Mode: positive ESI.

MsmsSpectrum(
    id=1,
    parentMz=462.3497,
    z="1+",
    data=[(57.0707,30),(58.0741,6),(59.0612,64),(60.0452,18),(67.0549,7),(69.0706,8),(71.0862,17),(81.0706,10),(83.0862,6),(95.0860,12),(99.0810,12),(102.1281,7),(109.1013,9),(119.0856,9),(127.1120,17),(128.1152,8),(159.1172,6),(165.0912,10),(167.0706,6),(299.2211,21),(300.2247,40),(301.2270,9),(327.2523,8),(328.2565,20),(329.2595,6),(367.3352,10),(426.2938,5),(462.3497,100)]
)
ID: By mass alone: 159.1172 C12H15+, 119.0856 C9H11+, 109.1013 C8H13+, 102.1281 C6H16N+, 95.0860 C7H11+, 83.0862 C6H11+, 81.0706 C6H9+, 71.0862 C5H11+, 69.0706 C5H9+, 67.0549 C5H7+, 60.0452 C2H6NO+, 59.0612 C2H7N2+, 57.0707 C4H9+. RT = 3.7 min

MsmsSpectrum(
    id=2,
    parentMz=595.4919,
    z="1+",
    data=[(57.0707,24,"C4H9+"),(59.0613,38),(67.0549,60,"C5H7+"),(69.0707,55,"C5H9+"),(71.0862,27,"C5H11+"),(79.0549,22,"C6H7+"),(81.0705,100,"C6H9+"),(83.0862,32,"C6H11+"),(88.1126,12),(89.0603,37),(93.0705,28,"C7H9+"),(95.0860,85,"C7H11+"),(97.1016,47,"C7H13+"),(107.0859,21,"C8H11+"),(109.1016,50,"C8H13+"),(121.1015,44,"C9H13+"),(123.1171,25,"C9H15+"),(133.0861,13),(135.1166,21,"C10H15+"),(161.1326,13,"C12H17+"),(279.2320,29,"C18H31O2+"),(391.3572,21,"C26H47O2+"),(405.3725,30,"C27H49O2+"),(429.3716,12),(559.4717,55,"C36H63O4+ (2 H2O lost)"),(560.4805,13,"C36H64O4+•"),(577.4844,53,"C36H65O5+ (H2O lost)"),(578.4832,13)]
)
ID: C36H67O6+; most likely C36H66O6 as [M+H]+. No structure assigned. RT = 4.2 min

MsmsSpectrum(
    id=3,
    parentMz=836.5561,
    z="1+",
    data=[(60.0816,3),(71.0736,2),(86.0970,20,"C5H12N+"),(87.1001,2),(104.1075,2),(125.0000,10,"C2H6O4P+"),(146.9815,3),(184.0734,100),(185.0769,9),(186.0773,2),(614.4833,4),(615.4862,2),(776.4571,1),(785.5873,1),(836.5471,9)]
)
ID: Best ion formula, uncertain: C50H79NO7P+. Another ion of the same compound would help confirm this. RT = 4.3 min

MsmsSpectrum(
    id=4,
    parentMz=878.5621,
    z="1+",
    data=[(71.0735,2),(86.0970,23,"C5H12N+"),(87.1004,1),(98.9845,1),(104.1076,2),(125.0000,12,"C2H6O4P+"),(146.9818,1),(184.0734,100),(185.0771,6),(619.5225,1),(657.4996,1),(658.5079,1),(659.5173,1),(695.5236,2),(788.5733,1),(819.4912,1),(846.5402,2),(878.5673,8,"C52H81NO8P+ precursor")]
)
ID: Likely the lipid PC 44:12 (C52H80NO8P, [M+H]+). RT = 4.8 min

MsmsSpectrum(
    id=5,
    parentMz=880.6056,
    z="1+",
    data=[(71.0738,3),(86.0970,31,"C5H12N+"),(104.1071,2),(125.0000,11,"C2H6O4P+"),(146.9819,5),(184.0733,100),(185.0770,6),(610.3234,1),(625.4774,2),(697.5370,24),(698.5261,5),(821.5300,5,"C46H78O10P+ (C3H9N lost)"),(822.5422,4),(848.5461,2),(880.6082,14,"C49H87NO10P+ precursor")]
)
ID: Best ion formula, uncertain: C49H87NO10P+. RT = 5.2 min

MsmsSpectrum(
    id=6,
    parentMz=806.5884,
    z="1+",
    data=[(60.0815,4),(71.0735,1),(86.0970,19,"C5H12N+"),(87.1004,2),(98.9845,1),(104.1076,2),(125.0000,11,"C2H6O4P+"),(184.0733,100),(185.0770,12),(186.0777,8),(187.0813,1),(756.5547,3),(774.5636,2),(787.5950,5),(788.5894,4),(806.5916,2,"C43H85NO10P+ precursor")]
)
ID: Tentatively the lipid PC 35:1;O2 (C43H84NO10P, [M+H]+). This scan alone may not settle the call. RT = 5.3 min

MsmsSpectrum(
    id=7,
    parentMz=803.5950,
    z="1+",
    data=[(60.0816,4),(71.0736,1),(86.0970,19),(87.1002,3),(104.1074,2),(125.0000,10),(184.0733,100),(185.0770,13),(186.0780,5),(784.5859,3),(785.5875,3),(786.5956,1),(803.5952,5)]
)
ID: Likely the lipid PC 36:2;O (C44H84NO9P, [M+H]+). The selected precursor is its M+1 isotope peak. RT = 5.5 min

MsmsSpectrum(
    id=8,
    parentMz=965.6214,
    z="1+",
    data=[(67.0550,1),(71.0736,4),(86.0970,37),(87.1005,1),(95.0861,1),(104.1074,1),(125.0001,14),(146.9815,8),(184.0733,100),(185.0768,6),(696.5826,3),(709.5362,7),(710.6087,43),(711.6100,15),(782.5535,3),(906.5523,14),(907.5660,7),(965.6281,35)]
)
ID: Mass differences fit C3H9N to 906.5523. By mass alone: 86.0970 C5H12N+. RT = 6.3 min

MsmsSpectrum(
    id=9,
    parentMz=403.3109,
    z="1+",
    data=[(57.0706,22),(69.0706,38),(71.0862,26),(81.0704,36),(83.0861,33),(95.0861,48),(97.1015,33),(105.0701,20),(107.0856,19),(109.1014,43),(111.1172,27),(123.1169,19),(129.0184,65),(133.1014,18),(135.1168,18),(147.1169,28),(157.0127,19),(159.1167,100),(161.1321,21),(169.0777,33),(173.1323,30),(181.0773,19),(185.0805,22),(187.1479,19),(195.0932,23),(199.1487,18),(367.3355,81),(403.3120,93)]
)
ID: Mass differences fit HCl to 367.3355. By mass alone: 159.1167 C12H15+, 147.1169 C11H15+, 135.1168 C10H15+, 133.1014 C10H13+, 123.1169 C9H15+, 111.1172 C8H15+, 109.1014 C8H13+, 107.0856 C8H11+, 105.0701 C8H9+, 97.1015 C7H13+, 95.0861 C7H11+, 83.0861 C6H11+, 81.0704 C6H9+, 71.0862 C5H11+, 69.0706 C5H9+, 57.0706 C4H9+. RT = 6.9 min

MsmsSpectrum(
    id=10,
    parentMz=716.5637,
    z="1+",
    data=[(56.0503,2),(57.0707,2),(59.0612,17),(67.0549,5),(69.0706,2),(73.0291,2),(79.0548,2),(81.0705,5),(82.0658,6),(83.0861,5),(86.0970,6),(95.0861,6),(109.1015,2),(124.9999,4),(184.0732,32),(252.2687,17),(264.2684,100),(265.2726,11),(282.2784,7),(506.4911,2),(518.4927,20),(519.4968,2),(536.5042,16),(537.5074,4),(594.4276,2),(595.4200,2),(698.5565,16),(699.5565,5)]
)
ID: Mass differences fit H2O to 698.5565, C6H12O6 to 536.5042. By mass alone: 95.0861 C7H11+, 86.0970 C5H12N+, 82.0658 C5H8N+, 81.0705 C6H9+, 59.0612 C2H7N2+. Candidate ion formulas, none certain: C47H74NO4+ 0.46. RT = 7.0 min

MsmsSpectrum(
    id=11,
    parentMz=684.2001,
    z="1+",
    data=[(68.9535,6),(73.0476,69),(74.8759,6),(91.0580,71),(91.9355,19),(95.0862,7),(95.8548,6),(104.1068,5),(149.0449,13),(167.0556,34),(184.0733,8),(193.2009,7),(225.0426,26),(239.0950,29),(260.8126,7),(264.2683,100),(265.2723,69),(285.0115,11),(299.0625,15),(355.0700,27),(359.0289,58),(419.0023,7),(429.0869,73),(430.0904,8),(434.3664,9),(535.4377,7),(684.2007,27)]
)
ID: Likely siloxane background ion. This scan alone may not settle the call. RT = 7.5 min

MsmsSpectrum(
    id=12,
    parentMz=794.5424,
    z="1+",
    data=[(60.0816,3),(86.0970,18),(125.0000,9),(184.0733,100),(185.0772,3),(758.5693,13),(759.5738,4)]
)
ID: Mass differences fit HCl to 758.5693. By mass alone: 86.0970 C5H12N+. RT = 7.5 min

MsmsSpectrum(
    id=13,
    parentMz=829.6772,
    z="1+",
    data=[(60.0816,3),(71.0735,1),(86.0970,17,"C5H12N+"),(104.1074,2),(125.0001,10,"C2H6O4P+"),(184.0734,100),(185.0766,3),(829.6823,3,"C47H94N2O7P+ precursor")]
)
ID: Best ion formula, uncertain: C47H94N2O7P+. RT = 7.6 min

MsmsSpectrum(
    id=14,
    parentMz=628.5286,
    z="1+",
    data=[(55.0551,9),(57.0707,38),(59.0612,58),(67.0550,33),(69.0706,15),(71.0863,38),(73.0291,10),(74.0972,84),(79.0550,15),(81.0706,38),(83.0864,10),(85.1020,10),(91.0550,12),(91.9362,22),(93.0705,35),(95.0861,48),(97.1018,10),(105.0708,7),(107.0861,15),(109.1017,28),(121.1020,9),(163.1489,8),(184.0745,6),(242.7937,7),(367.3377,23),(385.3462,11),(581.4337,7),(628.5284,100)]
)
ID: By mass alone: 163.1489 C12H19+, 121.1020 C9H13+, 109.1017 C8H13+, 107.0861 C8H11+, 105.0708 C8H9+, 97.1018 C7H13+, 95.0861 C7H11+, 93.0705 C7H9+, 91.0550 C7H7+, 85.1020 C6H13+, 83.0864 C6H11+, 81.0706 C6H9+, 79.0550 C6H7+, 74.0972 C4H12N+, 73.0291 C3H5O2+, 71.0863 C5H11+, 69.0706 C5H9+, 67.0550 C5H7+, 59.0612 C2H7N2+, 57.0707 C4H9+, 55.0551 C4H7+. RT = 7.8 min

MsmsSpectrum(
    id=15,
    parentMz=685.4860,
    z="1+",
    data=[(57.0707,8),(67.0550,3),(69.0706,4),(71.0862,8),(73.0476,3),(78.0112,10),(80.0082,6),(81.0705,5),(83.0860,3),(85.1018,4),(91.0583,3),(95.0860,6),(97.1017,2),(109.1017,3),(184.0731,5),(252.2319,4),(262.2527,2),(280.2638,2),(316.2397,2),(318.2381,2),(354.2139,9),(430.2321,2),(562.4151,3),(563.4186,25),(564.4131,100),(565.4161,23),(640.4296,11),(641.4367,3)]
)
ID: Mass differences fit C2H7N to 640.4296. By mass alone: 95.0860 C7H11+, 81.0705 C6H9+, 71.0862 C5H11+, 57.0707 C4H9+. RT = 7.9 min

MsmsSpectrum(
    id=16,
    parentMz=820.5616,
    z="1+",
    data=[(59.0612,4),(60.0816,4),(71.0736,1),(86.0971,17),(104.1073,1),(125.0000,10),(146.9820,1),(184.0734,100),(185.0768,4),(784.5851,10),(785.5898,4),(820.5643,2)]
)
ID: Mass differences fit HCl to 784.5851. By mass alone: 86.0971 C5H12N+. RT = 8.0 min

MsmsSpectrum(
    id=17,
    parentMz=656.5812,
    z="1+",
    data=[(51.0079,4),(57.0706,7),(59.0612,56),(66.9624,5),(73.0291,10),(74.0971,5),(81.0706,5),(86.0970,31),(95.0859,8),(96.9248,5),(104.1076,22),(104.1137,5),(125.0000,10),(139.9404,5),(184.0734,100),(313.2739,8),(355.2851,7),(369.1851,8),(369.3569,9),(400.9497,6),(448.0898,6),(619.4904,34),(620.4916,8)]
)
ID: By mass alone: 104.1076 C5H14NO+, 95.0859 C7H11+, 86.0970 C5H12N+, 81.0706 C6H9+, 74.0971 C4H12N+, 73.0291 C3H5O2+, 59.0612 C2H7N2+, 57.0706 C4H9+. Commonly read as 104.1076 (choline), though other structures fit. RT = 8.1 min

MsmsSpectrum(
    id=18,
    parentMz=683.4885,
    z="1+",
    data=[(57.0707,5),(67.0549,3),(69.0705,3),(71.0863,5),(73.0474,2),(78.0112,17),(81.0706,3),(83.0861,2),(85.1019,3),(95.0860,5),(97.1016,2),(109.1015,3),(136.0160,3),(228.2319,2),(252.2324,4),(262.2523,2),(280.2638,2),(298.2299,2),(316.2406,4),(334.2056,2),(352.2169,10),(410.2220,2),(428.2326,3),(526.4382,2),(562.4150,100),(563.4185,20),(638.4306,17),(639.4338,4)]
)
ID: Mass differences fit C2H7N to 638.4306. By mass alone: 95.0860 C7H11+, 71.0863 C5H11+, 57.0707 C4H9+. RT = 8.3 min

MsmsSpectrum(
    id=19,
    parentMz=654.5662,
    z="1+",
    data=[(55.0551,11,"C4H7+"),(57.0707,18,"C4H9+"),(59.0612,37),(67.0550,43,"C5H7+"),(69.0707,38,"C5H9+"),(71.0864,18,"C5H11+"),(79.0550,15,"C6H7+"),(81.0705,55,"C6H9+"),(83.0861,42,"C6H11+"),(93.0703,20,"C7H9+"),(95.0861,51,"C7H11+"),(97.1018,27,"C7H13+"),(107.0860,16,"C8H11+"),(109.1015,30,"C8H13+"),(111.1174,10,"C8H15+"),(121.1014,24,"C9H13+"),(123.1172,11,"C9H15+"),(135.1171,13,"C10H15+"),(337.2743,19,"C21H37O3+"),(339.2892,100,"C21H39O3+"),(340.2937,12),(355.2838,32,"C21H39O4+"),(477.3947,11),(581.2407,10),(601.5190,37,"C39H69O4+ (2 H2O + NH3 lost)"),(619.5293,42,"C39H71O5+ (H2O + NH3 lost)"),(620.5336,12),(637.5383,13,"C39H73O6+ (NH3 lost)")]
)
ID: Best ion formula, uncertain: C39H76NO6+. RT = 8.3 min

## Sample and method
Organism or sample type: Homo sapiens
Sample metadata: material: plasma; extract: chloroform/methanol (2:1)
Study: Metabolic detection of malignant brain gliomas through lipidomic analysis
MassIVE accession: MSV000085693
